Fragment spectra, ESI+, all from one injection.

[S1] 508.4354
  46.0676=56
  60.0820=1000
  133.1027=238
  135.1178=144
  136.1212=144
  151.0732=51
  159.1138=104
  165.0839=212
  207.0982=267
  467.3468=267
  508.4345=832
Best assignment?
By mass alone: 135.1178 C10H15+, 60.0820 C3H10N+. Observed at 585 s.

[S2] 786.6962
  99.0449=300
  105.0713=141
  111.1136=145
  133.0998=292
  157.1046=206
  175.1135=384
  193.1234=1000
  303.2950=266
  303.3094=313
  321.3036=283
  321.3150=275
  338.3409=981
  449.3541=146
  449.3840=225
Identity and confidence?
By mass alone: 99.0449 C5H7O2+. Observed at 586 s.

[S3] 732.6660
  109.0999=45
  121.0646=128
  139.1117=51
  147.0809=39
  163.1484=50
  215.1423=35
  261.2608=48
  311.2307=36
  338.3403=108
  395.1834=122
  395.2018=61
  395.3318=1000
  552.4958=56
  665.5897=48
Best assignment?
Best ion formula, uncertain: C50H86NO2+. (p = 0.61). Observed at 588 s.
Possible structures for C50H82O2 [M+NH4]+ (probability): C=C(CCC(C)C1CCC2C3CC=C4CC(OC(=O)CCCCCCCCC=CCC=CCC=CCCCCC)CCC4(C)C3CCC12C)C(C)C (in silico), p=0.07; CCCCCCCC=CC=CC=CCCCCCCCC(=O)OC1CCC2(C)C(=CCC3C2CCC2(C)C(C(C)C=CC(CC)C(C)C)CCC32)C1, p=0.03; something else, p=0.90
Peak assignments: 395.3318 C28H43O+; 338.3403 C22H44NO+; 163.1484 C12H19+; 139.1117 C9H15O+; 121.0646 C8H9O+

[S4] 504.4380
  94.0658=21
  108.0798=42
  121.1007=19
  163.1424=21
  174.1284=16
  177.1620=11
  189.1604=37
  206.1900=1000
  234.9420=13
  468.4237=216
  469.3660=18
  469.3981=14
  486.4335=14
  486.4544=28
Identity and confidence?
Likely formula C32H57NO3 ([M+H]+, ion C32H58NO3+). This scan alone may not settle the call. (p = 0.74). Observed at 590 s.
Peak assignments: 206.1900 C14H24N+; 108.0798 C7H10N+

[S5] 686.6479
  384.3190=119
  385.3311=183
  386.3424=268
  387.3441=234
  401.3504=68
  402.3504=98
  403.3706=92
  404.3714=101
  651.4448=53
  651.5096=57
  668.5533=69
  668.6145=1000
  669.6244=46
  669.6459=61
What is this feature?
Ranked ion formulas (unconfirmed): C45H84NO3+ 0.30. Observed at 591 s.

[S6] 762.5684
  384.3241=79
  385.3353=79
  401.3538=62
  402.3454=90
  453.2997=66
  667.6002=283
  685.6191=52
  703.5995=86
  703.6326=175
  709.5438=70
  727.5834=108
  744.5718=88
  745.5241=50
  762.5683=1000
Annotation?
Not annotated. Observed at 592 s.

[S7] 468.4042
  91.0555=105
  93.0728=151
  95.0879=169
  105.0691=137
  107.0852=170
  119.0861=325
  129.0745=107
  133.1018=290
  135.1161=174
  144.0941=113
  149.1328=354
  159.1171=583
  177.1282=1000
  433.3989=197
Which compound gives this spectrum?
Likely formula C28H50O4 ([M+NH4]+, ion C28H54NO4+). (p = 0.90). Observed at 594 s.
Peak assignments: 177.1282 C12H17O+; 159.1171 C12H15+; 149.1328 C11H17+; 144.0941 C11H12+•; 135.1161 C10H15+; 133.1018 C10H13+; 119.0861 C9H11+; 107.0852 C8H11+; 105.0691 C8H9+

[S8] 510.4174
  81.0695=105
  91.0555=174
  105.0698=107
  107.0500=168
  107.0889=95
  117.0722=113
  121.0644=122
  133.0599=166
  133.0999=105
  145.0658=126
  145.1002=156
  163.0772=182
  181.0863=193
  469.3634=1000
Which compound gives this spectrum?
By mass alone: 107.0500 C7H7O+, 105.0698 C8H9+, 81.0695 C6H9+. Observed at 594 s.

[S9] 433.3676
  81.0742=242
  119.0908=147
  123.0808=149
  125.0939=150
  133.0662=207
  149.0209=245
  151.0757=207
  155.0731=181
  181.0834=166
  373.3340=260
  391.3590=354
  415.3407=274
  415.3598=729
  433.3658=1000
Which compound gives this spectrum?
Best ion formula, uncertain: C28H49O3+. Observed at 595 s.

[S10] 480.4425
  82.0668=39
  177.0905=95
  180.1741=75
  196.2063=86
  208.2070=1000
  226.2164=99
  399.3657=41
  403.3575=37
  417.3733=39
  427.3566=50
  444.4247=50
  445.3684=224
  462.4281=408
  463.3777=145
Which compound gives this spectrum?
A weak lead: Cer 30:2;O2, C30H57NO3, [M+H]+. (p = 0.58). Observed at 596 s.
Peak assignments: 462.4281 C30H56NO2+ loss of H2O; 226.2164 C14H28NO+; 208.2070 C14H26N+; 196.2063 C13H26N+; 180.1741 C12H22N+; 177.0905 C11H13O2+

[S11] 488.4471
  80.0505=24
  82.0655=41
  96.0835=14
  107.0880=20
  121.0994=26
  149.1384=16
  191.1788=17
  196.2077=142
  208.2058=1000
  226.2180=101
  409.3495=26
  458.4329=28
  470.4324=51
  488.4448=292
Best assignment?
A weak lead: Cer 32:3;O2, C32H59NO3, [M+H-H2O]+. (p = 0.65). Observed at 599 s.
Peak assignments: 488.4448 C32H58NO2+ (precursor); 470.4324 C32H56NO+ loss of H2O; 226.2180 C14H28NO+; 208.2058 C14H26N+; 82.0655 C5H8N+

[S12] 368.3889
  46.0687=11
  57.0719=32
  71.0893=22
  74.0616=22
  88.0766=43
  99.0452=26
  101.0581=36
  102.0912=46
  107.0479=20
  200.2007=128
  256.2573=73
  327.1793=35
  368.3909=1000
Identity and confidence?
By mass alone: 99.0452 C5H7O2+, 88.0766 C4H10NO+. Observed at 600 s.

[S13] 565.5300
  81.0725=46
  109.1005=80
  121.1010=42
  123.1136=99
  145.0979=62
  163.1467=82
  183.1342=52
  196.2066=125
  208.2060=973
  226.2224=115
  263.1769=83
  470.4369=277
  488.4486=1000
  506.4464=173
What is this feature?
Best ion formula, uncertain: C35H69N2O3+. (p = 0.78). Observed at 600 s.
Peak assignments: 488.4486 C32H58NO2+ loss of C3H11NO; 470.4369 C32H56NO+ loss of C3H13NO2; 208.2060 C14H26N+; 196.2066 C13H26N+; 145.0979 C6H13N2O2+; 121.1010 C9H13+; 109.1005 C8H13+

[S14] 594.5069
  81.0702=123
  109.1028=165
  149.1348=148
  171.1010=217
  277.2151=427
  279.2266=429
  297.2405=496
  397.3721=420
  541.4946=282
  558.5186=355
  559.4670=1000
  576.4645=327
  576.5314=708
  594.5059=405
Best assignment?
Best ion formula, uncertain: C36H68NO5+. Observed at 602 s.

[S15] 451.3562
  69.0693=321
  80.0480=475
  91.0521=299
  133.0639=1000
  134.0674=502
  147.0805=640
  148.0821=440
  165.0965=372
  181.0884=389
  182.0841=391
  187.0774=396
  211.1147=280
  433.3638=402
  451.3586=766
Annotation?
Ion formula C29H48NaO2+; adduct and structure open. This ion alone may not settle the call. Observed at 603 s.

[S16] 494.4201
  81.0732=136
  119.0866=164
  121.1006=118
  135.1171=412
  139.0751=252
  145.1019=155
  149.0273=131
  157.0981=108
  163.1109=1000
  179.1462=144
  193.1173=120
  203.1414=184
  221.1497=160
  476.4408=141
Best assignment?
Best ion formula, uncertain: C30H56NO4+. (p = 0.57). Observed at 604 s.
Peak assignments: 163.1109 C11H15O+; 145.1019 C11H13+; 139.0751 C8H11O2+; 135.1171 C10H15+; 121.1006 C9H13+; 119.0866 C9H11+

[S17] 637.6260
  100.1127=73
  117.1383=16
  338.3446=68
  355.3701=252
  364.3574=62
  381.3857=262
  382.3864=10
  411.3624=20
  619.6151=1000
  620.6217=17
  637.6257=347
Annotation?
Likely formula C40H80N2O3 ([M+H]+, ion C40H81N2O3+). Class: Fatty Acyls. (p = 0.99). Observed at 606 s.
Possible structures for C40H80N2O3 [M+H]+ (probability): CCCCCCCCCCCCCCCC(=O)NCCCCCCNC(=O)CCCCCCCCCCC(O)CCCCCC (in silico), p=0.06; CCCCCCCCCCCCCCCC(=O)NCCCCCCNC(=O)CC(O)CCCCCCCCCCCCCCC (in silico), p=0.04; something else, p=0.90
Peak assignments: 637.6257 C40H81N2O3+ (precursor); 619.6151 C40H79N2O2+ loss of H2O; 381.3857 C24H49N2O+; 364.3574 C24H46NO+; 355.3701 C22H47N2O+; 100.1127 C6H14N+

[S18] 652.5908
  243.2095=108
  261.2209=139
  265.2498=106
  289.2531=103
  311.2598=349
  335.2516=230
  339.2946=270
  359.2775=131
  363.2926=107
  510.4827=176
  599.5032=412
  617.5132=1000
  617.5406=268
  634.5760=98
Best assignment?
Best ion formula, uncertain: C40H78NO5+. Observed at 609 s.

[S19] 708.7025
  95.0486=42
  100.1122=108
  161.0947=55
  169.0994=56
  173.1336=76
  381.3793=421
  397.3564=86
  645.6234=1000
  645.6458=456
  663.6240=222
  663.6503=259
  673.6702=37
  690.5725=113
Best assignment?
By mass alone: 173.1336 C13H17+, 100.1122 C6H14N+. Observed at 610 s.

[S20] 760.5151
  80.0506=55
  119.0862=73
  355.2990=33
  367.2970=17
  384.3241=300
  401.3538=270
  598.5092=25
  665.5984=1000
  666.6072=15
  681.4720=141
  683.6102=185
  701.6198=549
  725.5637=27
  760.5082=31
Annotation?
By mass alone: 119.0862 C9H11+, 80.0506 C5H6N+. Observed at 614 s.

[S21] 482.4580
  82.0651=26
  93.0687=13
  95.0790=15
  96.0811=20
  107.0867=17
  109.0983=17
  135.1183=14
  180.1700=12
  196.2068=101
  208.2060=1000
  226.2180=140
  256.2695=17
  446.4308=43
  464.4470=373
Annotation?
A weak lead: Cer 30:1;O2, C30H59NO3, [M+H]+. (p = 0.67). Observed at 619 s.
Peak assignments: 464.4470 C30H58NO2+ loss of H2O; 226.2180 C14H28NO+; 208.2060 C14H26N+; 196.2068 C13H26N+

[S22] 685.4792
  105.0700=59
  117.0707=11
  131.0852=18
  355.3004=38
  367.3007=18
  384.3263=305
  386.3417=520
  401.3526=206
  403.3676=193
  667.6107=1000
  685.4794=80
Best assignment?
Ion formula C43H66NaO5+; adduct and structure open. This ion alone may not settle the call. Some main peaks are unassigned, so the spectrum may be mixed. Observed at 625 s.

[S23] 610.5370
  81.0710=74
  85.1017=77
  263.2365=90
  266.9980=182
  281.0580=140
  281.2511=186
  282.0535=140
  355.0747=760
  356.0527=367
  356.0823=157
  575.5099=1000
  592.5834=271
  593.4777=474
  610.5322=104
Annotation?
By mass alone: 85.1017 C6H13+, 81.0710 C6H9+. Observed at 632 s.

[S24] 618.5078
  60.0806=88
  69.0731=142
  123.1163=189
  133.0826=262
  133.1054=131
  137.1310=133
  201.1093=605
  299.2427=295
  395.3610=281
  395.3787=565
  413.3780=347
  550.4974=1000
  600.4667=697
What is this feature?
By mass alone: 123.1163 C9H15+, 60.0806 C3H10N+. Observed at 641 s.

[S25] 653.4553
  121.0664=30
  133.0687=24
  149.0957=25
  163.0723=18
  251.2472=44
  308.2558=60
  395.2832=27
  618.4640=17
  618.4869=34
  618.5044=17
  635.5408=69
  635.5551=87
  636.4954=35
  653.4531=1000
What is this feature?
Ion formula C39H66KO5+; adduct and structure open. This ion alone may not settle the call. Observed at 641 s.

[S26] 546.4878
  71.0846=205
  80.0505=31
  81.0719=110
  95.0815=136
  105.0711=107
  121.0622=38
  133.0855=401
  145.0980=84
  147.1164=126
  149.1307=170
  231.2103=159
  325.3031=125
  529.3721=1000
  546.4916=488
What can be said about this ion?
Best ion formula, uncertain: C35H64NO3+. This ion alone may not settle the call. Observed at 643 s.

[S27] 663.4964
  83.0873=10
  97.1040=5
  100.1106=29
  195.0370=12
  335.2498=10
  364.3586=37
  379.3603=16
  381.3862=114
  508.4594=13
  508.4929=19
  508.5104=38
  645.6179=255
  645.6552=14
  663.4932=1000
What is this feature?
Ion formula C41H68NaO5+; adduct and structure open. This ion alone may not settle the call. Observed at 645 s.

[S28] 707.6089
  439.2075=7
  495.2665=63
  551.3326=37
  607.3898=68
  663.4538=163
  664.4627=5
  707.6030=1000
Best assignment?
Best ion formula, uncertain: C44H80N2NaO3+. This ion alone may not settle the call. Observed at 656 s.

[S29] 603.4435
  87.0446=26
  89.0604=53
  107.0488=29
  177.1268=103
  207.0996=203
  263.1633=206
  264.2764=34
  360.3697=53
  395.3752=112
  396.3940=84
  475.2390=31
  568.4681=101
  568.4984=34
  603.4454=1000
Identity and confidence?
By mass alone: 89.0604 C4H9O2+, 87.0446 C4H7O2+. Commonly read as 89.0604 (polyethylene glycol unit), though other structures fit. Observed at 658 s.

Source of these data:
Source given for the study: unidentified soil organisms
MS platform: TripleTOF 5600
Study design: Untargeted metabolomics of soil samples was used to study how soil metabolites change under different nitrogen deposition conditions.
Method: positive mode, TripleTOF 5600
Material: soil
Project: Nitrogen deposition soil samples
Keywords: untargeted soil metabolomics
